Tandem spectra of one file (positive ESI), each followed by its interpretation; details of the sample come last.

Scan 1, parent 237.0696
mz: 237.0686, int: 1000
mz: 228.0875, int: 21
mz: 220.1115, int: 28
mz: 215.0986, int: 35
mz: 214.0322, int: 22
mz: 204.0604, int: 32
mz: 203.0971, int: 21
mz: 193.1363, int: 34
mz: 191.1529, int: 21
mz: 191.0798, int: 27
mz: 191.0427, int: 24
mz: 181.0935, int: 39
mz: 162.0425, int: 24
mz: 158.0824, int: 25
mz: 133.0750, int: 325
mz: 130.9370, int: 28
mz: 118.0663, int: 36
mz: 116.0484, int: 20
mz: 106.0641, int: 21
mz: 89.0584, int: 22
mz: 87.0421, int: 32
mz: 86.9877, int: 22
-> C11H13N2O2S+; most likely C11H12N2O2S as [M+H]+. No structure assigned. Retention 2.8 min.
Fragment ions: 106.0641: C7H8N+ | 116.0484: C8H6N+ | 133.0750: C8H9N2+ | 191.0798: C10H11N2O2+ (CH2S lost) | 237.0686: precursor

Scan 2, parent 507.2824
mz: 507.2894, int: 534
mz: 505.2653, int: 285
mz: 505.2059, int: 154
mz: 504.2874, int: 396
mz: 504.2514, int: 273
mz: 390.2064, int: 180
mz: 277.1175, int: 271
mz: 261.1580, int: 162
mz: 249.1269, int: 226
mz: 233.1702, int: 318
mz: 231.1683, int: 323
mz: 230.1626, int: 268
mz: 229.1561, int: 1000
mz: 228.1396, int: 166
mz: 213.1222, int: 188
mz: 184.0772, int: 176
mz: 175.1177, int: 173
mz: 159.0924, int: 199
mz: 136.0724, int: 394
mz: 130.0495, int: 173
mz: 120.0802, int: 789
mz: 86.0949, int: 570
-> By mass alone: 130.0495 C5H8NO3+, 120.0802 C8H10N+. Formula: undetermined. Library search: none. Retention 3.2 min.

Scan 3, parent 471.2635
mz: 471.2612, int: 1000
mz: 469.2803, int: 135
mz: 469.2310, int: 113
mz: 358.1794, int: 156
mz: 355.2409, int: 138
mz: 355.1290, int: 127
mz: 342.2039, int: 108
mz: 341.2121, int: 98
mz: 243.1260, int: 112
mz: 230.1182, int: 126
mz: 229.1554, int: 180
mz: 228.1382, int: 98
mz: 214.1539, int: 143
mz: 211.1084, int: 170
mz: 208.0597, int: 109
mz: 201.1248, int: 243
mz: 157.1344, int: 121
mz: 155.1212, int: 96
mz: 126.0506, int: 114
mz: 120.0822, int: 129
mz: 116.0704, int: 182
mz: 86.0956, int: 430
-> By mass alone: 116.0704 C5H10NO2+, 86.0956 C5H12N+. Formula: undetermined. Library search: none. Retention 3.4 min.

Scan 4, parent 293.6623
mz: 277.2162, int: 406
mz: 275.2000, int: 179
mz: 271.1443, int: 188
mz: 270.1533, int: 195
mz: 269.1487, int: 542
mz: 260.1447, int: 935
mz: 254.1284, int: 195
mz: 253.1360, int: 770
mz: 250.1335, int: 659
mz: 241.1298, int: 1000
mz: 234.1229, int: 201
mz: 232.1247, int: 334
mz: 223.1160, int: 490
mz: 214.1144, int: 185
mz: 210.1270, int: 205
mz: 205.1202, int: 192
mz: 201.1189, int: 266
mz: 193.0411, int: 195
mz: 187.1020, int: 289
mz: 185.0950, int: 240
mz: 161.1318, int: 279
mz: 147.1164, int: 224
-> Formula: undetermined. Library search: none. Retention 4.4 min.

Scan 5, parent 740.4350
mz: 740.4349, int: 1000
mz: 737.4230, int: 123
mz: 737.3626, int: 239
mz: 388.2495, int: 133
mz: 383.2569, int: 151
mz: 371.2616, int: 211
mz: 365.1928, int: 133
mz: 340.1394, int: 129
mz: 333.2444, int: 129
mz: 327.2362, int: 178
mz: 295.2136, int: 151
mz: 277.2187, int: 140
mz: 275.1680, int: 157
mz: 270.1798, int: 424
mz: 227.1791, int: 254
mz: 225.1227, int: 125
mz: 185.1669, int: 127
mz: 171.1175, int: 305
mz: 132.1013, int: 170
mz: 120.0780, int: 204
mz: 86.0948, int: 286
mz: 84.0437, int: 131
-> By mass alone: 84.0437 C4H6NO+. Formula: undetermined. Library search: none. Retention 4.4 min.

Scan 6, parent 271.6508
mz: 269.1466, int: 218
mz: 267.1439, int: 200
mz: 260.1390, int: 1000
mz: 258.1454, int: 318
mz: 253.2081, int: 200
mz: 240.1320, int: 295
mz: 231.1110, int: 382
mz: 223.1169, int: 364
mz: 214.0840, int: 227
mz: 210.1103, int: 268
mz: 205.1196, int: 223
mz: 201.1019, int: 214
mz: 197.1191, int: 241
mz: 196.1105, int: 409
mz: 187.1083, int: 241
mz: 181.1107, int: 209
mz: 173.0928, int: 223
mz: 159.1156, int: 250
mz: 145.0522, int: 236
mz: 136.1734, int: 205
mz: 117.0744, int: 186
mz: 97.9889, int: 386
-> Formula: undetermined. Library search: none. Retention 4.5 min.

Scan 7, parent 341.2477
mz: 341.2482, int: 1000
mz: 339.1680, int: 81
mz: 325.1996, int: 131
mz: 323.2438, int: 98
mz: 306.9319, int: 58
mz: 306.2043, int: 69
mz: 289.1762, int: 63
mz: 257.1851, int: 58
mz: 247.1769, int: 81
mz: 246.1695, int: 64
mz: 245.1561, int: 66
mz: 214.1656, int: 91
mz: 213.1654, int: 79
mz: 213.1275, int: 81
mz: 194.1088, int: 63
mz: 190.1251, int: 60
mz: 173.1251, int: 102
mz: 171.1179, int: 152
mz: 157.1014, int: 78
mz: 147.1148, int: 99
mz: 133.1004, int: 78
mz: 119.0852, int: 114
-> Ion formula probably C23H33O2+. Retention 5.1 min.

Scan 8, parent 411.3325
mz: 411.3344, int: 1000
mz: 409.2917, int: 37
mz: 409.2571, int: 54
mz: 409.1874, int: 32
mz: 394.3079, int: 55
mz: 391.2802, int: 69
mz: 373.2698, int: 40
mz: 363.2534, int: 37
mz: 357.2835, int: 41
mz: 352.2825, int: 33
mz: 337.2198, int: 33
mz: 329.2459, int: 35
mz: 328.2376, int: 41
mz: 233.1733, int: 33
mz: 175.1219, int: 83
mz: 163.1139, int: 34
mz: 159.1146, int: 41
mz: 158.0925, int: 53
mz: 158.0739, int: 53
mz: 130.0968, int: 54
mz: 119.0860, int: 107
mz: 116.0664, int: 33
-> Formula candidates: C22H43N4O3+ (score 0.72, explains 42%). If right, neutral C22H42N4O3, [M+H]+. Under C22H43N4O3+: fragments: 357.2835 C18H37N4O3+, 352.2825 C21H38NO3+, 175.1219 C11H15N2+, 158.0925 C6H12N3O2+, 130.0968 C5H12N3O+, 119.0860 C9H11+. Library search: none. Retention 6.7 min.

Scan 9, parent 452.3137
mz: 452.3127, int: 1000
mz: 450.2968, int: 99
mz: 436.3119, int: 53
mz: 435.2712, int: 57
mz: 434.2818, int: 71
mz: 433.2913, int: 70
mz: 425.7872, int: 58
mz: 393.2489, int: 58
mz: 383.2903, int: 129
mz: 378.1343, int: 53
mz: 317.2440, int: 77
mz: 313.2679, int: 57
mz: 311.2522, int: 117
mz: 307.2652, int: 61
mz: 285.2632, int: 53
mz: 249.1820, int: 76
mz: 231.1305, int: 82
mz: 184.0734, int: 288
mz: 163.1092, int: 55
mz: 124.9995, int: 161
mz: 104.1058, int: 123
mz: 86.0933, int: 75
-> C22H47NO6P+; most likely C22H46NO6P as [M+H]+. No structure assigned. Retention 7.0 min.

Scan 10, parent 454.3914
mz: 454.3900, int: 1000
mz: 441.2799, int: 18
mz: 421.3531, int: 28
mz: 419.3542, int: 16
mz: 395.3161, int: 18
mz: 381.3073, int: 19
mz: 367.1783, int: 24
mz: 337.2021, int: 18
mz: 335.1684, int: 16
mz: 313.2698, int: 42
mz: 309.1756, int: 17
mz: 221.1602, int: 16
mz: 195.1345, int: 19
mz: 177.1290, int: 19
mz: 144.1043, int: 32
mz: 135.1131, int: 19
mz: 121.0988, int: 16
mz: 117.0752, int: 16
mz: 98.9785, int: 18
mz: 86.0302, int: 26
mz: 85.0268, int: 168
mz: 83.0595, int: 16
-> The ion is C27H52NO4+. A better scan would help confirm this. Retention 9.0 min.

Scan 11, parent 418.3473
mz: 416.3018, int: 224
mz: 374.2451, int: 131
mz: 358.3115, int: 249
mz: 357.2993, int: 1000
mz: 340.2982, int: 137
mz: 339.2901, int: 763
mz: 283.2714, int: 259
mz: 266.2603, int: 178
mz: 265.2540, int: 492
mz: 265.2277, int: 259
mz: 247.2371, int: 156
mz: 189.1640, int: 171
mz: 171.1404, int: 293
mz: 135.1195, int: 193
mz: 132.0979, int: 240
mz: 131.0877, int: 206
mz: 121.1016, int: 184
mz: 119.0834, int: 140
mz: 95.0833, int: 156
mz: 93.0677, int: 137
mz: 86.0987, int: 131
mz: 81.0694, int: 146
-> Losses from the precursor: C6H6 to 340.2982. By mass alone: 121.1016 C9H13+, 81.0694 C6H9+. Formula: undetermined. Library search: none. Retention 9.9 min.

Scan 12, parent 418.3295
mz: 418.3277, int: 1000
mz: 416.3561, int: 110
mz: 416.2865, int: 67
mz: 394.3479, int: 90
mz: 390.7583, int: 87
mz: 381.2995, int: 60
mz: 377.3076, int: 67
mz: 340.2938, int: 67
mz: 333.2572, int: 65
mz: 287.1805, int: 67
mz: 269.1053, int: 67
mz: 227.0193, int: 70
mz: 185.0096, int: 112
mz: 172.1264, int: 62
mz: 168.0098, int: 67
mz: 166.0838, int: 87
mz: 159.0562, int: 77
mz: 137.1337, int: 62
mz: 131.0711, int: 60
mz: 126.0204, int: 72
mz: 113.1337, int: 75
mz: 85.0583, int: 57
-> Ion formula probably C26H44NO3+. A better scan would help confirm this. Retention 10.6 min.

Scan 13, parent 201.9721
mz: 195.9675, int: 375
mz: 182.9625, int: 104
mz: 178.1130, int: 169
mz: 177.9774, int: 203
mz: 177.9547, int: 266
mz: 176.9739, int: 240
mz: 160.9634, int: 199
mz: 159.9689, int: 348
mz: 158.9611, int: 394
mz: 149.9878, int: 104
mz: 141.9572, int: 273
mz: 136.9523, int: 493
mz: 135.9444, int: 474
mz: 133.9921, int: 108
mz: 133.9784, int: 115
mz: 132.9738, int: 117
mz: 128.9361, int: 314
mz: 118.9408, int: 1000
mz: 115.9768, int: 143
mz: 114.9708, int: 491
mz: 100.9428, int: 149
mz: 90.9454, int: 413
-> Reads as inorganic or metal-containing ion. Retention 15.0 min.

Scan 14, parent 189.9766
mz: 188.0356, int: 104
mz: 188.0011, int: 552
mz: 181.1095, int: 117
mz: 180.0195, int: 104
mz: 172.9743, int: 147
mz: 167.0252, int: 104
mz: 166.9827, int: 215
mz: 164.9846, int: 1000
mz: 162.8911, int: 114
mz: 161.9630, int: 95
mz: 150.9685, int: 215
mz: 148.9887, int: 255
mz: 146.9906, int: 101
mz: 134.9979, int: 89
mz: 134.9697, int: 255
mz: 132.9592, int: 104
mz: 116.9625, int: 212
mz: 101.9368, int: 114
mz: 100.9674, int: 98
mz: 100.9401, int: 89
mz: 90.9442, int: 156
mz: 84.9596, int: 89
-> Reads as inorganic or metal-containing ion. Retention 15.0 min.

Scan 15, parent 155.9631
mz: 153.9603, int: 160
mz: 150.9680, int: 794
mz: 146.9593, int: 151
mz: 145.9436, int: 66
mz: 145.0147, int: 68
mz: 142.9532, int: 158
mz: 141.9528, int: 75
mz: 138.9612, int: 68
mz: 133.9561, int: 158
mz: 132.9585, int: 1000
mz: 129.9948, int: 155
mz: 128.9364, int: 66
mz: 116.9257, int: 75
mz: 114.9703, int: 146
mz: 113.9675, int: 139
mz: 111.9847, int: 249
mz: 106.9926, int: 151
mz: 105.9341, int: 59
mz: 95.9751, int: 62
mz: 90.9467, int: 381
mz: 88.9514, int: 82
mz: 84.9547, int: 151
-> Reads as inorganic or metal-containing ion. Retention 15.0 min.

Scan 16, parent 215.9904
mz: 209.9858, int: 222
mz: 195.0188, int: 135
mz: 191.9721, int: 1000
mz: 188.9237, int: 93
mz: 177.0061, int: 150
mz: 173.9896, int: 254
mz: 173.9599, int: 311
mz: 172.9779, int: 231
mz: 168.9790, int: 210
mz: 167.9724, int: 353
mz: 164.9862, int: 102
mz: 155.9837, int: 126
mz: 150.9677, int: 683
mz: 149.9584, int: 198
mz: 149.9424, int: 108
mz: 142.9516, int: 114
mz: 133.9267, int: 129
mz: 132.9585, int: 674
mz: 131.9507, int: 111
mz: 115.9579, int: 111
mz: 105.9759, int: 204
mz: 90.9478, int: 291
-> Reads as inorganic or metal-containing ion. Retention 15.0 min.

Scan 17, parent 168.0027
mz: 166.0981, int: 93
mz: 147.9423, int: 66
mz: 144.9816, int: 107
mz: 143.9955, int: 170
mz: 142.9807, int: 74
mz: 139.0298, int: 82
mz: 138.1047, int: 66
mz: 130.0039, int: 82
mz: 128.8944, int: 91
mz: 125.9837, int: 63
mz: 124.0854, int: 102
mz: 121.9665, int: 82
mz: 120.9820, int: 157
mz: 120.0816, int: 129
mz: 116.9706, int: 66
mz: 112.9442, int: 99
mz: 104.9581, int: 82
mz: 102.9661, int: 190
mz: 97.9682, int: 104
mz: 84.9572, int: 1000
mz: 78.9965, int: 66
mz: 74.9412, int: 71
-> Reads as inorganic or metal-containing ion. Retention 15.0 min.

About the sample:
Sample origin: Mus musculus
Acquired on: maXis
Preparation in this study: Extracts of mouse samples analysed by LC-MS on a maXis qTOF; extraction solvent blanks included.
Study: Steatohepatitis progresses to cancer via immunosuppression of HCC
